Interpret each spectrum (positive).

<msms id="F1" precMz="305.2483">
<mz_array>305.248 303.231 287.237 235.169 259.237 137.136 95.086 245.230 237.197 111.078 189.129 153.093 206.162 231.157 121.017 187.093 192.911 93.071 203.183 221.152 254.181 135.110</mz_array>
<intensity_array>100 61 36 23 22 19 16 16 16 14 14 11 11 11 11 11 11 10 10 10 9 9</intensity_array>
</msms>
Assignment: Likely formula C20H32O2 ([M+H]+, ion C20H33O2+). Observed at 9.5 min.

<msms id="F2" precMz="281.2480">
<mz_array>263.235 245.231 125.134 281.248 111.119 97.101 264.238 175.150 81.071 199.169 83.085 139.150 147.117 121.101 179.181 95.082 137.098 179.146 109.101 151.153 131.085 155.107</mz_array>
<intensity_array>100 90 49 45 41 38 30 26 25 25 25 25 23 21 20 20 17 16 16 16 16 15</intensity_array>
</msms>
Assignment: Composition C18H33O2+; not identified further. Observed at 9.5 min.

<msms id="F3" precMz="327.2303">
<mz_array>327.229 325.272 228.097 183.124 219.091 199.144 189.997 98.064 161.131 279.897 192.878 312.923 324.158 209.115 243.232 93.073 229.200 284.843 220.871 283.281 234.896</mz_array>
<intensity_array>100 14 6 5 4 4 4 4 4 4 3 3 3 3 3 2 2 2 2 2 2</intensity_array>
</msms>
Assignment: Composition C20H32NaO2+; not identified further. Another ion of the same compound would help confirm this. Observed at 9.5 min.

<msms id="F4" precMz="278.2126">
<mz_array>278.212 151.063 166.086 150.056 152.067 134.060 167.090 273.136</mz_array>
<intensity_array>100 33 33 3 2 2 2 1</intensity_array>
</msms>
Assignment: [M+H]+ of C17H27NO2; best candidate, uncertain: 2-Ethylhexyl 4-(dimethylamino)benzoate, CCCCC(CC)COC(=O)c1ccc(N(C)C)cc1. Observed at 9.2 min.
Peaks:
  m/z 134.060 C8H8NO+
  m/z 150.056 C8H8NO2+
  m/z 151.063 C8H9NO2+•
  m/z 166.086 C9H12NO2+
  m/z 278.212 C17H28NO2+ (precursor)
Candidates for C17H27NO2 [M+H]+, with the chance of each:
  2-Ethylhexyl 4-(dimethylamino)benzoate, CCCCC(CC)COC(=O)c1ccc(N(C)C)cc1, p=0.54
  none of these, p=0.46

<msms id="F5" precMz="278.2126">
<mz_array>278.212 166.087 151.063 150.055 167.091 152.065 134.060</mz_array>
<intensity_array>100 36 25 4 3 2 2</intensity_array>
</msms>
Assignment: [M+H]+ of C17H27NO2; best candidate, uncertain: 2-Ethylhexyl 4-(dimethylamino)benzoate, CCCCC(CC)COC(=O)c1ccc(N(C)C)cc1. Observed at 9.2 min.
Peaks:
  m/z 134.060 C8H8NO+
  m/z 150.055 C8H8NO2+
  m/z 151.063 C8H9NO2+•
  m/z 166.087 C9H12NO2+
  m/z 278.212 C17H28NO2+ (precursor)
Candidates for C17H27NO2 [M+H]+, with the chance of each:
  2-Ethylhexyl 4-(dimethylamino)benzoate, CCCCC(CC)COC(=O)c1ccc(N(C)C)cc1, p=0.54
  none of these, p=0.46

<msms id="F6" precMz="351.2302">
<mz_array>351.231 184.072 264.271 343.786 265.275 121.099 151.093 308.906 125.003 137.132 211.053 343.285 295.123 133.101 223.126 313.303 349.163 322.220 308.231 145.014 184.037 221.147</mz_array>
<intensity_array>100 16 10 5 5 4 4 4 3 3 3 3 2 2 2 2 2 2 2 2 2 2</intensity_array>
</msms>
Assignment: Fragments with one fitting formula: 137.132 C10H17+, 133.101 C10H13+. No formula scored well. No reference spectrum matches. Observed at 9.4 min.

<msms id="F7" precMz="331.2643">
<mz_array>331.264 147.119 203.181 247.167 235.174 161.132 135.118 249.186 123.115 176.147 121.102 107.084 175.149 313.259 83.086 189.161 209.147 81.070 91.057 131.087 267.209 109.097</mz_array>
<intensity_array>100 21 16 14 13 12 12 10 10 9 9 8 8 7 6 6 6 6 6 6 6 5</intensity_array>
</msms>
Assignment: Composition C22H35O2+; not identified further. Observed at 9.6 min.

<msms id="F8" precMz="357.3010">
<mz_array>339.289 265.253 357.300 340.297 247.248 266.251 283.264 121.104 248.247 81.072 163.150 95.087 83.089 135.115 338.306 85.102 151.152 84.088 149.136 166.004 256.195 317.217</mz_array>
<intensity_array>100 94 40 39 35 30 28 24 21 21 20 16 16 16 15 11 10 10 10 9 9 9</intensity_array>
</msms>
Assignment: A weak lead: MG 18:1, C21H40O4, [M+H]+. A better scan would help confirm this. Observed at 9.4 min.
Peaks:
  m/z 85.102 C6H13+
  m/z 95.087 C7H11+
  m/z 265.253 C18H33O+ (C3H8O3 lost)
  m/z 283.264 C18H35O2+ (C3H6O2 lost)
  m/z 339.289 C21H39O3+ (H2O lost)
  m/z 357.300 C21H41O4+ (precursor)

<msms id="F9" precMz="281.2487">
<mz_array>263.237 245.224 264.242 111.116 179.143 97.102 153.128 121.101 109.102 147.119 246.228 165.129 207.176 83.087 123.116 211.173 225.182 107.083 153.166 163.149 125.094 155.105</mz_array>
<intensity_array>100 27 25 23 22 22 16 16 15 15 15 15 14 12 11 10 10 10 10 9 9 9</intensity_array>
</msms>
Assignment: Likely formula C18H32O2 ([M+H]+, ion C18H33O2+). Observed at 9.5 min.
Peaks:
  m/z 97.102 C7H13+
  m/z 109.102 C8H13+
  m/z 111.116 C8H15+
  m/z 121.101 C9H13+
  m/z 123.116 C9H15+
  m/z 153.128 C10H17O+
  m/z 163.149 C12H19+
  m/z 179.143 C12H19O+
  m/z 263.237 C18H31O+ (H2O lost)

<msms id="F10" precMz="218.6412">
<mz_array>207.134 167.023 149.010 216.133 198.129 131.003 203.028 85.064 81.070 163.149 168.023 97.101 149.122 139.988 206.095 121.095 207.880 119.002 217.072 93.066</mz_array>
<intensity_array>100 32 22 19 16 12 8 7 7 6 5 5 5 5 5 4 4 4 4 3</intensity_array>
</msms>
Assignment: No formula scored well. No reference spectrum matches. Observed at 9.5 min.

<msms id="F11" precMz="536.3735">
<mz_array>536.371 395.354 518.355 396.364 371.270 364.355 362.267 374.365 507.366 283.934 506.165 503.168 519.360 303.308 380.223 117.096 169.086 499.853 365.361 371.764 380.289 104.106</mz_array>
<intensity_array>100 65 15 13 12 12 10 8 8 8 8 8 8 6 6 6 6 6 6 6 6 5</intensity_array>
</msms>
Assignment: Ion formula probably C27H55NO7P+. Class: Glycerophospholipids. Observed at 9.1 min.
Peaks:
  m/z 169.086 C9H13O3+
  m/z 371.270 C21H40O3P+
  m/z 374.365 C22H48NO3+
  m/z 380.223 C17H35NO6P+
  m/z 395.354 C25H47O3+
  m/z 536.371 C27H55NO7P+ (precursor)

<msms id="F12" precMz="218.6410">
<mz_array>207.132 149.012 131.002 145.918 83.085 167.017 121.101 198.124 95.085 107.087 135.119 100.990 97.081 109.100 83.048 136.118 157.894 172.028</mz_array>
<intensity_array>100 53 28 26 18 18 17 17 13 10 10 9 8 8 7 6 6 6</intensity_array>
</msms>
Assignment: No formula scored well. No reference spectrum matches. Observed at 9.6 min.

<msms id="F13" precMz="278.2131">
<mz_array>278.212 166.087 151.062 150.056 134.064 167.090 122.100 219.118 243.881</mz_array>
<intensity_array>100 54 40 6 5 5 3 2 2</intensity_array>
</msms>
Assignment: Ion formula probably C17H28NO2+. A better scan would help confirm this. Observed at 9.2 min.
Peaks:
  m/z 150.056 C8H8NO2+
  m/z 151.062 C8H9NO2+•
  m/z 166.087 C9H12NO2+
  m/z 278.212 C17H28NO2+ (precursor)
Candidates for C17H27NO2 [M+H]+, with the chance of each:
  2-Ethylhexyl 4-(dimethylamino)benzoate, CCCCC(CC)COC(=O)c1ccc(N(C)C)cc1, p=0.43
  octyl 4-(dimethylamino)benzoate, CCCCCCCCOC(=O)c1ccc(N(C)C)cc1, p=0.05
  none of these, p=0.52

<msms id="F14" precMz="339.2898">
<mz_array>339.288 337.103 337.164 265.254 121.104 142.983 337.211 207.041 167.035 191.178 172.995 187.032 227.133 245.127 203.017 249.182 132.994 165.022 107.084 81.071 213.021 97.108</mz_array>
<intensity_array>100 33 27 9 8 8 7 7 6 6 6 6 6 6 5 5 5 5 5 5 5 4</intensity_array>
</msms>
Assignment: Ion formula probably C21H39O3+. Observed at 9.6 min.

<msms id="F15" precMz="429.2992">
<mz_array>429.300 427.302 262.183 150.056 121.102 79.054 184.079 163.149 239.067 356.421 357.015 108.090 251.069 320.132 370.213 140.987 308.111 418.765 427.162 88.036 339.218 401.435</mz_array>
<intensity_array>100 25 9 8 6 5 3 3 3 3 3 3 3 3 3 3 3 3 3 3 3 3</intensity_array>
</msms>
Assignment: Fragments with one fitting formula: 163.149 C12H19+, 121.102 C9H13+, 79.054 C6H7+. No formula scored well. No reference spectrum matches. Observed at 9.6 min.

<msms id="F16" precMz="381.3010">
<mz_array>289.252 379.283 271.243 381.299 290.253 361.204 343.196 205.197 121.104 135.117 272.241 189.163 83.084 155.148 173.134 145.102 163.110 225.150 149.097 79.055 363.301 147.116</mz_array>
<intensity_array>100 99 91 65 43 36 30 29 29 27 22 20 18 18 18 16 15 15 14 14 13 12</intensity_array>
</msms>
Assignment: A weak lead: MG 20:3, C23H40O4, [M+H]+. Observed at 9.4 min.

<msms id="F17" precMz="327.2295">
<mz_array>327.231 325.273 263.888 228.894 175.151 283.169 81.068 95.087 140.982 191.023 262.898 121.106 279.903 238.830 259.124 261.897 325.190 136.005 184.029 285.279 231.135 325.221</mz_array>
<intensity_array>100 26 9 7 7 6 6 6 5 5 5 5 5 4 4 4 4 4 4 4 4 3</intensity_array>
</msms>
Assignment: Composition C20H32NaO2+; not identified further. Another ion of the same compound would help confirm this. Observed at 9.5 min.

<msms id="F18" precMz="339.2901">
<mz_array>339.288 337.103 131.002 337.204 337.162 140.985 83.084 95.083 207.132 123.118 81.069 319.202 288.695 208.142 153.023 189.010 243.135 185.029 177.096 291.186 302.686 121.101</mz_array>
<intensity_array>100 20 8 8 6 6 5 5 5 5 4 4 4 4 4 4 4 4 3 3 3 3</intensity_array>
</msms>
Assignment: Ion formula probably C21H39O3+. Observed at 9.6 min.

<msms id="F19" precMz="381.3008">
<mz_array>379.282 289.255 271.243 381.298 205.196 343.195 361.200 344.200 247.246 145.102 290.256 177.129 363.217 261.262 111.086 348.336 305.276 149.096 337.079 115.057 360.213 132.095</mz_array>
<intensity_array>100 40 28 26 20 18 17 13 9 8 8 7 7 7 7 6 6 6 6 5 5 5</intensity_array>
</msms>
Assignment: Ion formula probably C23H41O4+. Observed at 9.5 min.

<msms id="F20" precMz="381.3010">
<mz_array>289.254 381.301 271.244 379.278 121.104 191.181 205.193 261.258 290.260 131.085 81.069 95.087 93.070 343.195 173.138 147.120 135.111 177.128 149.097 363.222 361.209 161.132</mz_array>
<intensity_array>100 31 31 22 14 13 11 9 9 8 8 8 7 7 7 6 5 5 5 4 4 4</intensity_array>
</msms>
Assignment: Likely formula C23H40O4 ([M+H]+, ion C23H41O4+). Observed at 9.5 min.
Peaks:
  m/z 93.070 C7H9+
  m/z 95.087 C7H11+
  m/z 131.085 C10H11+
  m/z 149.097 C10H13O+
  m/z 161.132 C12H17+
  m/z 177.128 C12H17O+
  m/z 261.258 C19H33+
  m/z 271.244 C20H31+
  m/z 289.254 C20H33O+ (C3H8O3 lost)
  m/z 381.301 C23H41O4+ (precursor)

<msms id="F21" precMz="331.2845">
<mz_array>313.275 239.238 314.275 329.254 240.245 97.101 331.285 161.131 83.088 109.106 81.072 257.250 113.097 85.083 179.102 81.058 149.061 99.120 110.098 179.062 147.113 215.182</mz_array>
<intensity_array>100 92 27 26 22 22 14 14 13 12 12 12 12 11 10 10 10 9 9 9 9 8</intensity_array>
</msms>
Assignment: Composition C19H39O4+; not identified further. A better scan would help confirm this. Observed at 9.3 min.
Peaks:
  m/z 97.101 C7H13+
  m/z 113.097 C7H13O+
  m/z 239.238 C16H31O+ (C3H8O3 lost)
  m/z 313.275 C19H37O3+ (H2O lost)
  m/z 331.285 C19H39O4+ (precursor)

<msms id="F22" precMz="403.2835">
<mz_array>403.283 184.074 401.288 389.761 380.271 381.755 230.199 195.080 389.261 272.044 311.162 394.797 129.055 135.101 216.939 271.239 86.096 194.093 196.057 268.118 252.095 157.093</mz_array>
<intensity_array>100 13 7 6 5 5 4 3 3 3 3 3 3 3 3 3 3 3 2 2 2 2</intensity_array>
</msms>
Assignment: Fragments with one fitting formula: 135.101 C6H15O3+, 86.096 C5H12N+. No formula scored well. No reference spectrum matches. Observed at 9.3 min.

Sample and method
Sample origin: Mus musculus
Mass spectrometer: Bruker impact HD (Q-TOF)
Preparation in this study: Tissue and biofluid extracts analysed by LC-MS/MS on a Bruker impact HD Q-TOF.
Sample: material: fetal intestine; time: embryonic day 17.5; treatment: poly(I:C) (maternal immune stimulation)
Study: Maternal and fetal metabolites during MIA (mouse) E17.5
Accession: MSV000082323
